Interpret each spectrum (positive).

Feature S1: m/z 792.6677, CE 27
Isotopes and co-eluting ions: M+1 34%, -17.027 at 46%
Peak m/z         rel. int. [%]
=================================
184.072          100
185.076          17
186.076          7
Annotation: Ion formula probably C44H92N2O7P+. The selected precursor is its M+1 isotope peak. Estimated probability 0.71. Retention 13.0 min.

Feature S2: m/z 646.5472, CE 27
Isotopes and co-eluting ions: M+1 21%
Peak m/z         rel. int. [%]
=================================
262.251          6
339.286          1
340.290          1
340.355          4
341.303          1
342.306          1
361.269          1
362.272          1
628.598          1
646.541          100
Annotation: The ion is C39H74NaO5+. The selected precursor is its M+1 isotope peak. Retention 13.1 min.

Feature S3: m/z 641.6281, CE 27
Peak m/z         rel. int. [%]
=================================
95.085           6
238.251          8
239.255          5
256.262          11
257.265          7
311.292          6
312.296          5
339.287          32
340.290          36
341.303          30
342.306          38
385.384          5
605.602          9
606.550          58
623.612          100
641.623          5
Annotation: Mass differences fit H2O to 623.612. The ion is C40H82NO4+. The selected precursor is its M+1 isotope peak. The spectrum may be mixed. Retention 13.2 min.

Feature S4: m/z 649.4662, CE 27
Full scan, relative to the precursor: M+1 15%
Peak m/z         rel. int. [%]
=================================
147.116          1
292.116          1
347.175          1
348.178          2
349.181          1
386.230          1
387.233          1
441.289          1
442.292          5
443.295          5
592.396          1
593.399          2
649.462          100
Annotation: Mass differences fit C4H8 to 593.399. Ion formula probably C42H64O3P+. The selected precursor is its M+2 isotope peak. Retention 13.2 min.

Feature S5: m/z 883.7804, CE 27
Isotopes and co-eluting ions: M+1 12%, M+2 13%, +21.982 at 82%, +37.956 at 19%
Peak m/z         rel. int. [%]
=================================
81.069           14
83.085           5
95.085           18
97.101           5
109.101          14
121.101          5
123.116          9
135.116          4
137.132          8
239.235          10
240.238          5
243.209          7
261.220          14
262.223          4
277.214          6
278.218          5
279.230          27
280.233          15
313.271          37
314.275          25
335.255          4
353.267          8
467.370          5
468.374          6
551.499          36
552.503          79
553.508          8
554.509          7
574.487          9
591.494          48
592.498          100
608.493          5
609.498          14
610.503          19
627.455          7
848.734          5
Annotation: Ion formula probably C53H104NO8+. The selected precursor is its M+1 isotope peak. Retention 13.3 min.

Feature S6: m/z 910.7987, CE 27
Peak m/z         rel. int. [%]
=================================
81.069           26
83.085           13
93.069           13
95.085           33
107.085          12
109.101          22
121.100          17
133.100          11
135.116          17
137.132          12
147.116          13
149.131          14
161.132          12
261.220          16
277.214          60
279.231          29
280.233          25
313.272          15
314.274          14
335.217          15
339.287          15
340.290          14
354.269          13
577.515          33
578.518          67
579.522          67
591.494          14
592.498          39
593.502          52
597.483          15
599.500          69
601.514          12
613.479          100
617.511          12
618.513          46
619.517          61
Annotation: The ion is C55H106NO8+. The selected precursor is its M+2 isotope peak. The spectrum may be mixed. Retention 13.3 min.

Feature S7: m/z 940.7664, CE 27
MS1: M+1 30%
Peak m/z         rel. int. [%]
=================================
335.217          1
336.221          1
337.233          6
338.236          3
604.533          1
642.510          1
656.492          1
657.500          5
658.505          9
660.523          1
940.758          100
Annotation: Ion formula probably C57H104NaO8+. The selected precursor is its M+1 isotope peak. Estimated probability 0.80. Retention 13.4 min.

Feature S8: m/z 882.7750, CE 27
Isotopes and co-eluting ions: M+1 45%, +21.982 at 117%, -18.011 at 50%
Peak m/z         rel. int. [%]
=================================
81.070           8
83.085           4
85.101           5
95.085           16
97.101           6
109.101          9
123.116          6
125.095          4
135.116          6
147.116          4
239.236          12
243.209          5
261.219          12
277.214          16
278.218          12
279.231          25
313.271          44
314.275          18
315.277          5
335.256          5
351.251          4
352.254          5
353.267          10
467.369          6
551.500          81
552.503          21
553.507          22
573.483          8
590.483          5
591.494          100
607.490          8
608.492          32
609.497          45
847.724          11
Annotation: Ion formula probably C53H104NO8+. Retention 13.4 min.

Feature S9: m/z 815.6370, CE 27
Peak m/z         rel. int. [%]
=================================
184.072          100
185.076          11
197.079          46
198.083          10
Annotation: [M+H]+ of PC 38:2, C46H88NO8P. The selected precursor is its M+1 isotope peak. Estimated probability 0.91. The spectrum may be mixed. Retention 13.4 min.

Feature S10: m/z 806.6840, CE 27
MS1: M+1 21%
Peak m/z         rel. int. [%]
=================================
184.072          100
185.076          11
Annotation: Likely the lipid SM 40:0;O3 (C45H93N2O7P, [M+H]+). The selected precursor is its M+1 isotope peak. Estimated probability 0.78. Retention 13.4 min.

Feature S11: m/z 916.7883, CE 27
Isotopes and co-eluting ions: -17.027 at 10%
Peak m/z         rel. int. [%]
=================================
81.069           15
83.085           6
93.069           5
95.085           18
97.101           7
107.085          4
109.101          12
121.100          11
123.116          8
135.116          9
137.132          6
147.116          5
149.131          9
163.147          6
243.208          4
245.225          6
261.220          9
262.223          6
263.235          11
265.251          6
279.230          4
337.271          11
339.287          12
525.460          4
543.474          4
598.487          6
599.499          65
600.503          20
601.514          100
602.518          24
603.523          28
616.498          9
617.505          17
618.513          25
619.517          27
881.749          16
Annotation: Ion formula probably C57H104NO7+. Retention 13.4 min.

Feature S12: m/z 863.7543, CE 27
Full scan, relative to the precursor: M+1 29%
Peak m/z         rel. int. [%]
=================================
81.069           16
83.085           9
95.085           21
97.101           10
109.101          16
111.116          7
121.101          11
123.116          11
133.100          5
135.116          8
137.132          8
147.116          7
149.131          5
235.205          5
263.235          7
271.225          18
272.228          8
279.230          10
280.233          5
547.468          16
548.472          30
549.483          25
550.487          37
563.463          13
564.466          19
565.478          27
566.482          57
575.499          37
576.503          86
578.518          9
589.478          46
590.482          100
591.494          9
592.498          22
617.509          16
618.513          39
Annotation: Ion formula probably C53H100NO7+. The selected precursor is its M+1 isotope peak. Retention 13.5 min.

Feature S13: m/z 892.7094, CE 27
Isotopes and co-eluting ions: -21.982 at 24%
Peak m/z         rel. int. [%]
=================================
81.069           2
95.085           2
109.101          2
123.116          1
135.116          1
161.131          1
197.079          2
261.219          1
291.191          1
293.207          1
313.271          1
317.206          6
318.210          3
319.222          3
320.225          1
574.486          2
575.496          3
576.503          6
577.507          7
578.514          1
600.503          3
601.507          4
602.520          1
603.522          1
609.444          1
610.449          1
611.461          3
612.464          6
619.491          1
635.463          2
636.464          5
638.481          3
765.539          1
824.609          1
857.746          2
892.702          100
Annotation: Ion formula probably C55H96NaO7+. The selected precursor is its M+1 isotope peak. Retention 13.5 min.

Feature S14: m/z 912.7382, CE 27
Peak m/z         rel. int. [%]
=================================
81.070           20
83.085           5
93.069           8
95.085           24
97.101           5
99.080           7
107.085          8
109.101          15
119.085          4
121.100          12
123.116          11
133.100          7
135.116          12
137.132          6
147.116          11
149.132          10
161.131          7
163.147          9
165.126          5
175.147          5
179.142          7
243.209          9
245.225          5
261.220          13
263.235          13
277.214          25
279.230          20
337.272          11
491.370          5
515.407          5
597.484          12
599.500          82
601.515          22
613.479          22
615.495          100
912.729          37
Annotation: Ion formula probably C55H100NaO8+. The spectrum may be mixed. Retention 13.5 min.

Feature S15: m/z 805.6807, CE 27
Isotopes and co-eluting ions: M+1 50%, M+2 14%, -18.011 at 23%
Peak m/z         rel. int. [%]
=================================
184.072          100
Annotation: Ion C45H94N2O7P+, likely [M+H]+ of C45H93N2O7P; structure open. Estimated probability 0.84. Retention 13.5 min.

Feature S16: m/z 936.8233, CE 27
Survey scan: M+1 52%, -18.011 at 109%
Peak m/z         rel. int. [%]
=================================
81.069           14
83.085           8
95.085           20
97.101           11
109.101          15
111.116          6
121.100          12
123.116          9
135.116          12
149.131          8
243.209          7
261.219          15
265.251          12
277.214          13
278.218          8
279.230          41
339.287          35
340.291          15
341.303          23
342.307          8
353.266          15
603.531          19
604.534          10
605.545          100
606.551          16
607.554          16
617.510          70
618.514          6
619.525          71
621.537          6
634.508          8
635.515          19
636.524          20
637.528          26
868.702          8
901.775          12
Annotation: Ion formula probably C57H110NO8+. Retention 13.6 min.

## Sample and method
Organism or sample type: Helicoverpa armigera
Mass spectrometer: Thermo Fusion Tribrid Orbitrap
Study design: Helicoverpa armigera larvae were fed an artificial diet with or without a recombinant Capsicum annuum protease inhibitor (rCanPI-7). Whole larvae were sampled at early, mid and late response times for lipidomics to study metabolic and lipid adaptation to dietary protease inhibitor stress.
This injection: material: whole larvae; time: late response (48 h); medium: artificial diet; treatment: artificial diet (control); method: positive mode
Data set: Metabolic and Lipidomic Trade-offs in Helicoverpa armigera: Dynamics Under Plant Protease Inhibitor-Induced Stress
